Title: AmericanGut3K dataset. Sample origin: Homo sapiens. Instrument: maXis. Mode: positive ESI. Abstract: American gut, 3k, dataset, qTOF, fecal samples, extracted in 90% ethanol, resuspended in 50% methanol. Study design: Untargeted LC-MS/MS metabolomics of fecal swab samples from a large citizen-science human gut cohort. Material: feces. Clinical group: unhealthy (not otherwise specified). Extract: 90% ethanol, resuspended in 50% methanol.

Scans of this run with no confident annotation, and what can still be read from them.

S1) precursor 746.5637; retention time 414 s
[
85.1008 42 "C6H13+"
87.0431 37 "C4H7O2+"
89.0582 243 "C4H9O2+"
90.0614 22
117.0894 25 "C6H13O2+"
133.0850 246 "C6H13O3+"
177.1104 132 "C8H17O4+"
183.2088 28 "C13H27+"
221.1384 41 "C13H19NO2+•"
271.2602 23 "C17H35O2+"
315.2882 25 "C19H39O3+"
729.5358 121 "C37H77O13+"
730.5370 40
746.5631 1000 "C37H80NO13+ (precursor)"
]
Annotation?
C37H80NO13+; most likely C37H76O13 as [M+NH4]+. No structure assigned. Class: Organooxygen compounds. A better scan would help confirm this.
Ranked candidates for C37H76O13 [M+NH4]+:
  CCCCCCCCCCCCCOCCOCCOCCOCCOCCOCCOCCOCCOCCOCCOCCOCCO (27%)
  CC(C)CCCCCCCCCCOCCOCCOCCOCCOCCOCCOCCOCCOCCOCCOCCOCCO (5%)
  something else (68%)

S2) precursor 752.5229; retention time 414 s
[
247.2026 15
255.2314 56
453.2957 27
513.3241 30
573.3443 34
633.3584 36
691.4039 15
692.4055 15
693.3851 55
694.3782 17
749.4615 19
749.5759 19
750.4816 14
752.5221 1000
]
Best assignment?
Best ion formula, uncertain: C42H75NO8P+. A better scan would help confirm this.

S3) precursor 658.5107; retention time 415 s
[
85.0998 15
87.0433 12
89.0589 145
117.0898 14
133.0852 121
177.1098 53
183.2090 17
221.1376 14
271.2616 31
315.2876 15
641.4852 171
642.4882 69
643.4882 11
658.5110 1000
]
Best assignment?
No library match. Formula: undetermined. Precursor loses NH3 to 641.4852. Small ions: 89.0589 C4H9O2+, 87.0433 C4H7O2+, 85.0998 C6H13+.
